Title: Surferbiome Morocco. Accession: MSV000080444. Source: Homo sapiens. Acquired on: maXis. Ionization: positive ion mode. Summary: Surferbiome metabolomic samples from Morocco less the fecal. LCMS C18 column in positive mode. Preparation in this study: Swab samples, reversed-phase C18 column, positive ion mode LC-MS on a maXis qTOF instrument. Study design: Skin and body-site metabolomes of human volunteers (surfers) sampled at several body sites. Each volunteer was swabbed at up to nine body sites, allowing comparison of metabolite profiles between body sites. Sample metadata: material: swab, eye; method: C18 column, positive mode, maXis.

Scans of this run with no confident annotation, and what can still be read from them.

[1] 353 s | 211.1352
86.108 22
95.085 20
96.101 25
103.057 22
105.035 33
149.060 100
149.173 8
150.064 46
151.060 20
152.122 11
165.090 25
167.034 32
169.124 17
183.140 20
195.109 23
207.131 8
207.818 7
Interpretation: Losses from the precursor: CO to 183.140, C2H2O to 169.124.

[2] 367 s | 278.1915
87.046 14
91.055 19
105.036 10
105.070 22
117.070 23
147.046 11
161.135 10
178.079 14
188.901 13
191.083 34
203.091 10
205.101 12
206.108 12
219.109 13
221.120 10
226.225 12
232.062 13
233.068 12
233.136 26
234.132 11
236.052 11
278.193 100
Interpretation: Composition C20H24N+; not identified further.

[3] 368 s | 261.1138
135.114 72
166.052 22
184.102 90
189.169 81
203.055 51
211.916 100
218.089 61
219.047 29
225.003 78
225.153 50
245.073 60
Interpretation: Ion formula probably C13H18NaO4+. This ion alone may not settle the call. Much of the strong signal is not assigned to this ion.

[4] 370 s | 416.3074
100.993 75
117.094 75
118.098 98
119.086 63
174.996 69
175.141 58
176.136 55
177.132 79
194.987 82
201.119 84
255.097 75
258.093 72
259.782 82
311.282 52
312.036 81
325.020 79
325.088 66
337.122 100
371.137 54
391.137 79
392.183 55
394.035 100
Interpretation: Small ions: 118.098 C4H12N3O+, 117.094 C6H13O2+.

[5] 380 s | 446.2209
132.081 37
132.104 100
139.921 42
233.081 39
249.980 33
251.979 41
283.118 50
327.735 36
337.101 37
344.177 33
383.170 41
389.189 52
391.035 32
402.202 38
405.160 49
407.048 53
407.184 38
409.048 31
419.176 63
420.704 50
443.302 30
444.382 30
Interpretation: Main product ions: 283.118 C14H19O6+, 132.104 C6H14NO2+. Ion formula probably C24H32NO7+. Much of the strong signal is not assigned to this ion.

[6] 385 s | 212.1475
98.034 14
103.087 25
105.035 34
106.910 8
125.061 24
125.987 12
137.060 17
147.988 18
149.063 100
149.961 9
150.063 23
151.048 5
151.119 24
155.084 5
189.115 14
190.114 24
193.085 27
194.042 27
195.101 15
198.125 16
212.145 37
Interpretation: Small ions: 103.087 C4H11N2O+.

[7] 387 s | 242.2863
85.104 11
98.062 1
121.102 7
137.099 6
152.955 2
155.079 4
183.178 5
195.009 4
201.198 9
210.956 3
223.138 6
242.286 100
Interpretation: Ion formula probably C16H36N+.

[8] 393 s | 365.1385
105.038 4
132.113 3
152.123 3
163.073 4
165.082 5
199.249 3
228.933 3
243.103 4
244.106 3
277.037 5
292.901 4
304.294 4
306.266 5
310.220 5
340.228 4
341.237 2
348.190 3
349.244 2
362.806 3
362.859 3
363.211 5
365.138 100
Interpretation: Composition C20H22NaO5+; not identified further. This ion alone may not settle the call.

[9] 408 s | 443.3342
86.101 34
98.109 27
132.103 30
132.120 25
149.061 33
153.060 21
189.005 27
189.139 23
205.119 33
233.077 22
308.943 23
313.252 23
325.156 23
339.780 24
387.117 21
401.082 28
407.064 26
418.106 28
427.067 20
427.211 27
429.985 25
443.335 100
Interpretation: Ion formula probably C23H48NaO6+. This ion alone may not settle the call. Much of the strong signal is not assigned to this ion.

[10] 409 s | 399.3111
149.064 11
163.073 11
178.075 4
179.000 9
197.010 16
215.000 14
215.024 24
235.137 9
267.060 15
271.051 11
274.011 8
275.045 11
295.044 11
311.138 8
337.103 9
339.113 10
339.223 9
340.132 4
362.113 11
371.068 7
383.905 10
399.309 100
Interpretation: Composition C21H44NaO5+; not identified further. This ion alone may not settle the call. Much of the strong signal is not assigned to this ion.

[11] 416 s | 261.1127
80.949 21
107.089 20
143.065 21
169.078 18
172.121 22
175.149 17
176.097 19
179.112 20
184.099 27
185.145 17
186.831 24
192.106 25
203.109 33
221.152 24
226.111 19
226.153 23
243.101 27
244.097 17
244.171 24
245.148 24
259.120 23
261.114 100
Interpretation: Ion formula probably C13H18NaO4+. This ion alone may not settle the call. Much of the strong signal is not assigned to this ion.

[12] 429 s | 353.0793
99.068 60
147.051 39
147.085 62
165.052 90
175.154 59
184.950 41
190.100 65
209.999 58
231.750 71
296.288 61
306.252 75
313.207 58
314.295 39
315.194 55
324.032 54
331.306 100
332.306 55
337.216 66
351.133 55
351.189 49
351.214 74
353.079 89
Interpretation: Ion formula probably C18H18KO5+. This ion alone may not settle the call. Much of the strong signal is not assigned to this ion.

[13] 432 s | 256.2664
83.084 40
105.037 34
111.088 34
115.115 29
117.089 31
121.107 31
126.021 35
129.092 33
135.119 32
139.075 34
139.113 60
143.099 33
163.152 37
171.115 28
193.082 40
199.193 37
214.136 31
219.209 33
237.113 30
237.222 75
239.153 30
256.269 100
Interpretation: Ion formula probably C16H34NO+. This spectrum alone may not be enough to confirm it. Much of the strong signal is not assigned to this ion.

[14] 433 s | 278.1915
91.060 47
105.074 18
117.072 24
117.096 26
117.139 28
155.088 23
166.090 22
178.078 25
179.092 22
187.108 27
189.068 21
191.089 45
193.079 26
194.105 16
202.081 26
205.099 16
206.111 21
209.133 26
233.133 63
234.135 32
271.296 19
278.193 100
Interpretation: Fragments: 233.133 C18H17+, 209.133 C16H17+, 155.088 C12H11+, 117.072 C9H9+. Composition C20H24N+; not identified further. Much of the strong signal is not assigned to this ion.

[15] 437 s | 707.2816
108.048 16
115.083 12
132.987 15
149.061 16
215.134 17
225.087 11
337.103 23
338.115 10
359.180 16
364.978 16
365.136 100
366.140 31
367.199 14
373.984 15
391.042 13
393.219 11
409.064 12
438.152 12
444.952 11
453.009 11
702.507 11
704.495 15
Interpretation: Ion formula probably C40H44NaO10+. This ion alone may not settle the call.

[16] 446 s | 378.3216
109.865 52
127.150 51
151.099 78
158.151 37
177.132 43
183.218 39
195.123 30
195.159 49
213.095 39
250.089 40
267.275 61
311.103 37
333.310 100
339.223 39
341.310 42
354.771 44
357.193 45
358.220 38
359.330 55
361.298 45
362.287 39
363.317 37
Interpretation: Losses from the precursor: NH3 to 361.298. Small ions: 127.150 C9H19+.

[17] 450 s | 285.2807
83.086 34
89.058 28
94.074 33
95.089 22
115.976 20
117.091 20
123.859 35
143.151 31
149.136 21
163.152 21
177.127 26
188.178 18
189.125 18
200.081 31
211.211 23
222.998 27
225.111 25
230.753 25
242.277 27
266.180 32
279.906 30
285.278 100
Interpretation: Losses from the precursor: HNCO to 242.277. Small ions: 83.086 C6H11+.

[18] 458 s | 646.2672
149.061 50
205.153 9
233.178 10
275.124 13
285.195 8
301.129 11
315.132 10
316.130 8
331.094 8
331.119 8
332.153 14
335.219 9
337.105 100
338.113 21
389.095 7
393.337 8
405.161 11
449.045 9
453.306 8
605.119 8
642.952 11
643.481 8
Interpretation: Ion formula probably C36H40NO10+. This ion alone may not settle the call.

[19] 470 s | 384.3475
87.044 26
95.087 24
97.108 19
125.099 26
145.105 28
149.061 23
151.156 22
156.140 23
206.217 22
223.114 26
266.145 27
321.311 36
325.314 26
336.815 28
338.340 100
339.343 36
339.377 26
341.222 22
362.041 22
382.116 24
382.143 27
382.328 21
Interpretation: Losses from the precursor: CH2O2 to 338.340. Small ions: 125.099 C8H13O+, 95.087 C7H11+, 87.044 C4H7O2+.

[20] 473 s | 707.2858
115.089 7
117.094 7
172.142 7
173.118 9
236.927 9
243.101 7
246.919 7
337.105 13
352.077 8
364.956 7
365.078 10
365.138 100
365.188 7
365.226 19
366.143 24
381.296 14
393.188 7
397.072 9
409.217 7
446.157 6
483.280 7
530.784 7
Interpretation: Ion formula probably C40H44NaO10+. This ion alone may not settle the call.

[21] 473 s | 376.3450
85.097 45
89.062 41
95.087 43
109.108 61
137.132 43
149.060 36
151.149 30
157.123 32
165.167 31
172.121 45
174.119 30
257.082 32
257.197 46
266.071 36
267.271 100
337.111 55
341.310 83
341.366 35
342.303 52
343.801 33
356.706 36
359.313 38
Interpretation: Ion formula probably C21H46NO4+. Much of the strong signal is not assigned to this ion.

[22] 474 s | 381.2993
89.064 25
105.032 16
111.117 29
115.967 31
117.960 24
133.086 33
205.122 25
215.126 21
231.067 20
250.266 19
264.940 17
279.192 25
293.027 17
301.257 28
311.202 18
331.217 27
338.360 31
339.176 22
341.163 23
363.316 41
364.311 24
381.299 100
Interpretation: Ion formula probably C21H42NaO4+. This ion alone may not settle the call. Much of the strong signal is not assigned to this ion.
